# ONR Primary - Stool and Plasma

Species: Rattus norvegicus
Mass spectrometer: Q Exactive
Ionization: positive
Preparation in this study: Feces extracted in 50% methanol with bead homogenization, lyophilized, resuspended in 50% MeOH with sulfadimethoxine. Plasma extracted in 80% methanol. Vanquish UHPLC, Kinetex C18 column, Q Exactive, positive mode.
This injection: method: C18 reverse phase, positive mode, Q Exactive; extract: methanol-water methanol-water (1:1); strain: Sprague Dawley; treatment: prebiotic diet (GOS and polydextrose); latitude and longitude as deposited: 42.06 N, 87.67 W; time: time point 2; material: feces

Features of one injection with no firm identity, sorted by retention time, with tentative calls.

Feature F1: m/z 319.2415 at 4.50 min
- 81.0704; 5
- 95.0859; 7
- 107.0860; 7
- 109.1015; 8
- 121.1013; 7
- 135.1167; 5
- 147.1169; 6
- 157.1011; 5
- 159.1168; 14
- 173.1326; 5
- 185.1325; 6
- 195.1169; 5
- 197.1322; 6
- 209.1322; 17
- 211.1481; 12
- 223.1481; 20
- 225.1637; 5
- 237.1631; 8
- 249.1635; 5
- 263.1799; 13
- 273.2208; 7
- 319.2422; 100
Best ion formula, uncertain: C24H31+. This scan alone may not settle the call.
Peak assignments: m/z 319.2422 C24H31+ precursor; m/z 263.1799 C20H23+ loss of C4H8; m/z 249.1635 C19H21+ loss of C5H10; m/z 237.1631 C18H21+ loss of C6H10; m/z 225.1637 C17H21+ loss of C7H10; m/z 223.1481 C17H19+ loss of C7H12; m/z 211.1481 C16H19+; m/z 209.1322 C16H17+; m/z 197.1322 C15H17+; m/z 195.1169 C15H15+; m/z 185.1325 C14H17+; m/z 173.1326 C13H17+; m/z 159.1168 C12H15+; m/z 157.1011 C12H13+; m/z 147.1169 C11H15+; m/z 135.1167 C10H15+; m/z 121.1013 C9H13+; m/z 109.1015 C8H13+; m/z 107.0860 C8H11+; m/z 95.0859 C7H11+; m/z 81.0704 C6H9+

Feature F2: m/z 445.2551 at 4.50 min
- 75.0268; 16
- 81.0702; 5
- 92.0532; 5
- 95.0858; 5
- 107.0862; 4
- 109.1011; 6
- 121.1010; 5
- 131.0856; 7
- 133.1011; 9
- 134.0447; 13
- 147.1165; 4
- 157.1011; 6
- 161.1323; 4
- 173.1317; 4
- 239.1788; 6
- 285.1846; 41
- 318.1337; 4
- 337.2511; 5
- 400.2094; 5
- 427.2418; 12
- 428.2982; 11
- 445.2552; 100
C24H38NaO6+; most likely C24H38O6 as [M+Na]+. No structure assigned.
Peak assignments: m/z 445.2552 C24H38NaO6+ precursor; m/z 337.2511 C22H34NaO+; m/z 285.1846 C19H25O2+; m/z 239.1788 C18H23+; m/z 173.1317 C13H17+; m/z 161.1323 C12H17+; m/z 157.1011 C12H13+; m/z 147.1165 C11H15+; m/z 133.1011 C10H13+; m/z 131.0856 C10H11+; m/z 121.1010 C9H13+; m/z 109.1011 C8H13+; m/z 107.0862 C8H11+; m/z 95.0858 C7H11+; m/z 81.0702 C6H9+

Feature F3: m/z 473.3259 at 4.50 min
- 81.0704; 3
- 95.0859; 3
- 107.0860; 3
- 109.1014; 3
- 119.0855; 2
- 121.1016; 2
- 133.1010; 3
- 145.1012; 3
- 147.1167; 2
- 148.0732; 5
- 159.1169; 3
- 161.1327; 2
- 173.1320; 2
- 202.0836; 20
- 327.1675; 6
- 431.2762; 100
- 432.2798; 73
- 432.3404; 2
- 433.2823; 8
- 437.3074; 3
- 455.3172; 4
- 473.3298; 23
Best ion formula, uncertain: C27H46NaO5+.
Peak assignments: m/z 473.3298 C27H46NaO5+ precursor; m/z 431.2762 C24H40NaO5+ loss of C3H6
Ranked candidates for C27H46O5 [M+Na]+: CC(C)OC(=O)CCC(C)C1CCC2C3C(O)C(O)C4CC(O)CCC4(C)C3CCC12C: 0.30; CCCOC(=O)CCC(C)C1CCC2C3C(O)CC4CC(O)CCC4(C)C3CC(O)C12C: 0.04; CC(C)OC1CC2CC(O)CCC2(C)C2CC(O)C3(C)C(C(C)CCC(=O)O)CCC3C12: 0.03; CC(C)OC(=O)CCC(C)C1CCC2C3C(O)CC4CC(O)CCC4(C)C3CC(O)C12C: 0.03; something else: 0.60

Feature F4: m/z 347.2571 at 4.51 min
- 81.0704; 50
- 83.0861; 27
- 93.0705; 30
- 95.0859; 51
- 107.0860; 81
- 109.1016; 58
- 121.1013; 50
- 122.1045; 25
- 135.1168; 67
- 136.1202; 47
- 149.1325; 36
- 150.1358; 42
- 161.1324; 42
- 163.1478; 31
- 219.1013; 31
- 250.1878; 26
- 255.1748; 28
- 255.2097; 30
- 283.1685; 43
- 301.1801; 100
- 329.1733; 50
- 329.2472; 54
Composition C22H35O3+; not identified further.
Peak assignments: m/z 329.2472 C22H33O2+ loss of H2O; m/z 219.1013 C13H15O3+; m/z 163.1478 C12H19+; m/z 161.1324 C12H17+; m/z 149.1325 C11H17+; m/z 135.1168 C10H15+; m/z 121.1013 C9H13+; m/z 109.1016 C8H13+; m/z 107.0860 C8H11+; m/z 95.0859 C7H11+; m/z 93.0705 C7H9+; m/z 83.0861 C6H11+; m/z 81.0704 C6H9+

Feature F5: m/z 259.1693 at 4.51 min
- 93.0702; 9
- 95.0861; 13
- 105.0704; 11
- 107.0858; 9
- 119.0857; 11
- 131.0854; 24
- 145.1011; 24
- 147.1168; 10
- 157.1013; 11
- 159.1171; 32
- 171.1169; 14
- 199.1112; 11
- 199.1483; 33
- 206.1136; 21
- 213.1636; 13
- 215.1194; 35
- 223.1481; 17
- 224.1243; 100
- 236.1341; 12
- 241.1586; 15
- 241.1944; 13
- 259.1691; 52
Composition C17H23O2+; not identified further.
Peak assignments: m/z 259.1691 C17H23O2+ precursor; m/z 241.1586 C17H21O+ loss of H2O; m/z 223.1481 C17H19+ loss of 2 H2O; m/z 213.1636 C16H21+ loss of CH2O2; m/z 199.1483 C15H19+ loss of C2H4O2; m/z 199.1112 C14H15O+ loss of C3H8O; m/z 171.1169 C13H15+ loss of C4H8O2; m/z 159.1171 C12H15+; m/z 157.1013 C12H13+; m/z 147.1168 C11H15+; m/z 145.1011 C11H13+; m/z 131.0854 C10H11+; m/z 119.0857 C9H11+; m/z 107.0858 C8H11+; m/z 105.0704 C8H9+; m/z 95.0861 C7H11+; m/z 93.0702 C7H9+

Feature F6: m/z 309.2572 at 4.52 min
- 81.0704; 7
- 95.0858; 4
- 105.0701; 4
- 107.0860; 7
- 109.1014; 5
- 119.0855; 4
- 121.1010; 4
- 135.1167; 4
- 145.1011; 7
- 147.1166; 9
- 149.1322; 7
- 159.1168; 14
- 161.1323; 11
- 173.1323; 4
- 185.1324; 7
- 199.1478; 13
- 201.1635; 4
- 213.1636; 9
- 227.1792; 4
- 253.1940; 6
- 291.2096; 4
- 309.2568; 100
Best ion formula, uncertain: C23H33+. This spectrum alone may not be enough to confirm it.
Peak assignments: m/z 309.2568 C23H33+ precursor; m/z 227.1792 C17H23+ loss of C6H10; m/z 213.1636 C16H21+ loss of C7H12; m/z 201.1635 C15H21+; m/z 199.1478 C15H19+; m/z 185.1324 C14H17+; m/z 173.1323 C13H17+; m/z 161.1323 C12H17+; m/z 159.1168 C12H15+; m/z 149.1322 C11H17+; m/z 147.1166 C11H15+; m/z 145.1011 C11H13+; m/z 135.1167 C10H15+; m/z 121.1010 C9H13+; m/z 119.0855 C9H11+; m/z 109.1014 C8H13+; m/z 107.0860 C8H11+; m/z 105.0701 C8H9+; m/z 95.0858 C7H11+; m/z 81.0704 C6H9+

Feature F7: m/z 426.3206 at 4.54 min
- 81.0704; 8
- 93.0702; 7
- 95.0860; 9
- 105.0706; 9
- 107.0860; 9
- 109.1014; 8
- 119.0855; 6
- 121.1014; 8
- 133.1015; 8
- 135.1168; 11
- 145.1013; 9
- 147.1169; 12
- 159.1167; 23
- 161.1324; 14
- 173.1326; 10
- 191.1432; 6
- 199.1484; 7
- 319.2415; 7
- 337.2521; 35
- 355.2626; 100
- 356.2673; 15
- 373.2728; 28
Likely Muricholic acid, CC(CCC(=O)O)C1CCC2C3C(O)C(O)C4CC(O)CCC4(C)C3CCC12C (C24H40O5, [M+NH4]+).
Peak assignments: m/z 373.2728 C24H37O3+ loss of 2 H2O + NH3; m/z 355.2626 C24H35O2+ loss of H9NO3; m/z 337.2521 C24H33O+ loss of H11NO4; m/z 199.1484 C15H19+; m/z 191.1432 C13H19O+; m/z 173.1326 C13H17+; m/z 161.1324 C12H17+; m/z 159.1167 C12H15+; m/z 147.1169 C11H15+; m/z 145.1013 C11H13+; m/z 135.1168 C10H15+; m/z 133.1015 C10H13+; m/z 121.1014 C9H13+; m/z 119.0855 C9H11+; m/z 109.1014 C8H13+; m/z 107.0860 C8H11+; m/z 105.0706 C8H9+; m/z 95.0860 C7H11+; m/z 93.0702 C7H9+; m/z 81.0704 C6H9+
Ranked candidates for C24H40O5 [M+NH4]+: Muricholic acid, CC(CCC(=O)O)C1CCC2C3C(O)C(O)C4CC(O)CCC4(C)C3CCC12C: 0.73; CC(CCC(=O)O)C1CCC2C3C(O)CC4CC(O)CCC4(C)C3C(O)CC12C: 0.05; something else: 0.22

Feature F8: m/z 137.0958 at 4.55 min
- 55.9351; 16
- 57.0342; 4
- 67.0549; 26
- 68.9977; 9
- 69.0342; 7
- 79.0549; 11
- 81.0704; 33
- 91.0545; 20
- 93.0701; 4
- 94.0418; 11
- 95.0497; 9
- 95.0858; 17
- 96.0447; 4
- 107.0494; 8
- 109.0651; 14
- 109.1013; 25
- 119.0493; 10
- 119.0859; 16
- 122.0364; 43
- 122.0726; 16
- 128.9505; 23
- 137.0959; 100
C9H13O+; most likely C9H12O as [M+H]+. No structure assigned.
Peak assignments: m/z 137.0959 C9H13O+ precursor; m/z 122.0726 C8H10O+•; m/z 119.0859 C9H11+ loss of H2O; m/z 109.1013 C8H13+ loss of CO; m/z 109.0651 C7H9O+ loss of C2H4; m/z 107.0494 C7H7O+ loss of C2H6; m/z 95.0858 C7H11+ loss of C2H2O; m/z 95.0497 C6H7O+ loss of C3H6; m/z 94.0418 C6H6O+•; m/z 93.0701 C7H9+ loss of C2H4O; m/z 91.0545 C7H7+ loss of C2H6O; m/z 81.0704 C6H9+ loss of C3H4O; m/z 79.0549 C6H7+ loss of C3H6O; m/z 69.0342 C4H5O+ loss of C5H8; m/z 67.0549 C5H7+ loss of C4H6O; m/z 57.0342 C3H5O+ loss of C6H8
Ranked candidates for C9H12O [M+H]+: Mesitol, Cc1cc(C)c(O)c(C)c1: 0.40; 2,4,4-trimethylcyclohexa-2,5-dien-1-one, CC1=CC(C)(C)C=CC1=O: 0.20; 2,3,6-Trimethylphenol, Cc1ccc(C)c(O)c1C: 0.06; 3,4,5-trimethylphenol, Cc1cc(O)cc(C)c1C: 0.05; 2,3,5-trimethylphenol, Cc1cc(C)c(C)c(O)c1: 0.04; something else: 0.25

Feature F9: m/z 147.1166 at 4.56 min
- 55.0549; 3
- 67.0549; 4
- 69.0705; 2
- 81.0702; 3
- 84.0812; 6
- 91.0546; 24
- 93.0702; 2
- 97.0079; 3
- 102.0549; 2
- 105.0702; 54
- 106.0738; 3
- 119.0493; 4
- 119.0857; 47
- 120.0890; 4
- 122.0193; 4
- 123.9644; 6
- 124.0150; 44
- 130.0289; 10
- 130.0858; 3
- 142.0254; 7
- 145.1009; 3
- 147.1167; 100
Losses from the precursor: C2H4 to 119.0857, C3H6 to 105.0702, C4H8 to 91.0546. Small ions: 145.1009 C11H13+, 119.0857 C9H11+, 105.0702 C8H9+, 91.0546 C7H7+, 81.0702 C6H9+, 67.0549 C5H7+, 55.0549 C4H7+. Possible markers: 91.0546 (benzyl or tropylium).

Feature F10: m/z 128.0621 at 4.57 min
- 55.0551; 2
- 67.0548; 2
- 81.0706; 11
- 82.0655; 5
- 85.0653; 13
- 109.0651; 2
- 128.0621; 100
Small ions: 67.0548 C5H7+.

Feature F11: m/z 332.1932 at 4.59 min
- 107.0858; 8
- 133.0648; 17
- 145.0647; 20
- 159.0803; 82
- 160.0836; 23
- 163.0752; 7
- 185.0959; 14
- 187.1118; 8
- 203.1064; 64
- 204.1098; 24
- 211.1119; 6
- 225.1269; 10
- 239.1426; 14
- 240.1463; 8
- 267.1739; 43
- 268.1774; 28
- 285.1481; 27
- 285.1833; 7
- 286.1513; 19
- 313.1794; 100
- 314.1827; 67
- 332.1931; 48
Tentatively 15-Hydroxy-7-oxodehydroabietic acid, CC(C)(O)c1ccc2c(c1)C(=O)CC1C(C)(C(=O)O)CCCC21C or a related isomer (C20H26O4, [M+H]+). Class: Prenol lipids. What was isolated is the M+1 isotope of that ion.

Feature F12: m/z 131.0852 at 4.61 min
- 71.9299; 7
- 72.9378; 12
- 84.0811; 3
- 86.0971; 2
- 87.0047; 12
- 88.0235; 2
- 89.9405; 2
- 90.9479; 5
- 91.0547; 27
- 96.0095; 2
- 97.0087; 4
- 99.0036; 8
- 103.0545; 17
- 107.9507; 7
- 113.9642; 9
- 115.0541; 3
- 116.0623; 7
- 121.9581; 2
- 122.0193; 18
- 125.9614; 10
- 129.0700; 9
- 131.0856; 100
Losses from the precursor: C2H4 to 103.0545. Small ions: 129.0700 C10H9+, 115.0541 C9H7+, 103.0545 C8H7+, 91.0547 C7H7+. Possible markers: 91.0547 (benzyl or tropylium).

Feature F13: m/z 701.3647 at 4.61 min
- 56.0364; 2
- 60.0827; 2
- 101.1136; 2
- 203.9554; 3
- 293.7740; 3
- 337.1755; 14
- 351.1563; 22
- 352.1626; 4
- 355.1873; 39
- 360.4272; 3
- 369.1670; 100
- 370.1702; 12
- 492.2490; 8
Best ion formula, uncertain: C40H54NaO9+.
Peak assignments: m/z 369.1670 C20H26NaO5+; m/z 355.1873 C20H28NaO4+; m/z 351.1563 C20H24NaO4+

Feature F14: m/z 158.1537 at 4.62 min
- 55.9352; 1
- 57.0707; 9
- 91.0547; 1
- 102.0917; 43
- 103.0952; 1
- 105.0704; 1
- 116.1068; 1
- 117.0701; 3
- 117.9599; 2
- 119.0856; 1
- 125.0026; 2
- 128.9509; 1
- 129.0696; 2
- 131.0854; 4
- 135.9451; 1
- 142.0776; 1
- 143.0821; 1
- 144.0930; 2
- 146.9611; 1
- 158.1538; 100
C9H20NO+; most likely C9H19NO as [M+H]+. No structure assigned. This scan alone may not settle the call.
Peak assignments: m/z 158.1538 C9H20NO+ precursor; m/z 102.0917 C5H12NO+ loss of C4H8; m/z 57.0707 C4H9+

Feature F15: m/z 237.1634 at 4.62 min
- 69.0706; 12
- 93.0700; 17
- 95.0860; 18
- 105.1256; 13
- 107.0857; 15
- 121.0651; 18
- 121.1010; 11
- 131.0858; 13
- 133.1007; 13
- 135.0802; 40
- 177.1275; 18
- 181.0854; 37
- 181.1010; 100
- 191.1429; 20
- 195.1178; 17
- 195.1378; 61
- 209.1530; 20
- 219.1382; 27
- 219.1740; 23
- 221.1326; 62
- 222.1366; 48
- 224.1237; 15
Losses from the precursor: C3H6 to 195.1178, C4H8 to 181.1010. Small ions: 133.1007 C10H13+, 131.0858 C10H11+, 107.0857 C8H11+, 95.0860 C7H11+, 93.0700 C7H9+, 69.0706 C5H9+.

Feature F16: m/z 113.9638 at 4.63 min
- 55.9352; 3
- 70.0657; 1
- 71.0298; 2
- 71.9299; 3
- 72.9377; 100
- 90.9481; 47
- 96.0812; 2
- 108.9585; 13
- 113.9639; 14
Reads as iron adduct ion (FeC2H4NO+).

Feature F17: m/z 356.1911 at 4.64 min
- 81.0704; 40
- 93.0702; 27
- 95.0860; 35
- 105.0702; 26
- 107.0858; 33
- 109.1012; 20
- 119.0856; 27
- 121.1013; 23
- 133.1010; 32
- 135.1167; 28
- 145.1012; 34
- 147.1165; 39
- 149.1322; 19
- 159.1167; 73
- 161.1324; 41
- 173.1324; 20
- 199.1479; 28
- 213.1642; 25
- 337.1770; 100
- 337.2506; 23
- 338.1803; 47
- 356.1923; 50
Small ions: 149.1322 C11H17+, 147.1165 C11H15+, 145.1012 C11H13+, 135.1167 C10H15+, 133.1010 C10H13+, 121.1013 C9H13+, 119.0856 C9H11+, 109.1012 C8H13+, 107.0858 C8H11+, 105.0702 C8H9+, 95.0860 C7H11+, 93.0702 C7H9+, 81.0704 C6H9+.

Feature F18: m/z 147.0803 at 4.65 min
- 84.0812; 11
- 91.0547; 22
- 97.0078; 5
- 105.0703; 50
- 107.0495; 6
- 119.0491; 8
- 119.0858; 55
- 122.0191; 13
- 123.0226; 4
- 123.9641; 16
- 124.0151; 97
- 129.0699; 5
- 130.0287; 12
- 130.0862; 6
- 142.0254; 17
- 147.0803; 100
Losses from the precursor: CO to 119.0858, C2H2O to 105.0703. Small ions: 129.0699 C10H9+, 119.0858 C9H11+, 107.0495 C7H7O+, 105.0703 C8H9+, 91.0547 C7H7+, 84.0812 C5H10N+. Possible markers: 91.0547 (benzyl or tropylium).

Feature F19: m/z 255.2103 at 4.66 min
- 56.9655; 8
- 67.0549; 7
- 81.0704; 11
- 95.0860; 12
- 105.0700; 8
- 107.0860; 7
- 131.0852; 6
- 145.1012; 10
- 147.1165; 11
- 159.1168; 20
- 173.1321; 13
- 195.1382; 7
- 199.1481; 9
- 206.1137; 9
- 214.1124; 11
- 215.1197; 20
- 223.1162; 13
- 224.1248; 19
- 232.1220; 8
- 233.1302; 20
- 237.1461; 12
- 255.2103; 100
Best ion formula, uncertain: C19H27+. This scan alone may not settle the call.
Peak assignments: m/z 255.2103 C19H27+ precursor; m/z 199.1481 C15H19+ loss of C4H8; m/z 173.1321 C13H17+ loss of C6H10; m/z 159.1168 C12H15+ loss of C7H12; m/z 147.1165 C11H15+; m/z 145.1012 C11H13+; m/z 131.0852 C10H11+; m/z 107.0860 C8H11+; m/z 105.0700 C8H9+; m/z 95.0860 C7H11+; m/z 81.0704 C6H9+; m/z 67.0549 C5H7+

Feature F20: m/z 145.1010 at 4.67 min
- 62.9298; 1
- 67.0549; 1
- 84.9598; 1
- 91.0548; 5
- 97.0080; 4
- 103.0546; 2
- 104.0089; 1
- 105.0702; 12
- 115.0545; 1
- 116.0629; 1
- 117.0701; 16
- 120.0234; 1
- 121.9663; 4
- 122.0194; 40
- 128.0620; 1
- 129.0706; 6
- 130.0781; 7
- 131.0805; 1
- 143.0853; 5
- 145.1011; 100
Composition C11H13+; not identified further.

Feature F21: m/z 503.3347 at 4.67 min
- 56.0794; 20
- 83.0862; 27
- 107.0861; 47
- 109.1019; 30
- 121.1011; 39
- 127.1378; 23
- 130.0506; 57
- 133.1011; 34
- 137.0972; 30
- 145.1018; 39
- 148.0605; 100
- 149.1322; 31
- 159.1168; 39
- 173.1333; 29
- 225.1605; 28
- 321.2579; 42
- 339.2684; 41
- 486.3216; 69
Small ions: 173.1333 C13H17+, 159.1168 C12H15+, 149.1322 C11H17+, 145.1018 C11H13+, 133.1011 C10H13+, 130.0506 C5H8NO3+, 121.1011 C9H13+, 109.1019 C8H13+, 107.0861 C8H11+, 83.0862 C6H11+.

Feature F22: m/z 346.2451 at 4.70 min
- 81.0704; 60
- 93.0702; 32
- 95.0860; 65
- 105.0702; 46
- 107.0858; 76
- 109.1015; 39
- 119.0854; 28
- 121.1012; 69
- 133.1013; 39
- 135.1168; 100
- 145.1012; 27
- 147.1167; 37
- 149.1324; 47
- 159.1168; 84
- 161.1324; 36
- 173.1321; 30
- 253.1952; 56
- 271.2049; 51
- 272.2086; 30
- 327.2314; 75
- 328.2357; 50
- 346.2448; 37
Losses from the precursor: H2O to 328.2357. Small ions: 161.1324 C12H17+, 149.1324 C11H17+, 147.1167 C11H15+, 145.1012 C11H13+, 135.1168 C10H15+, 133.1013 C10H13+, 121.1012 C9H13+, 119.0854 C9H11+, 109.1015 C8H13+, 107.0858 C8H11+, 105.0702 C8H9+, 95.0860 C7H11+, 93.0702 C7H9+, 81.0704 C6H9+.
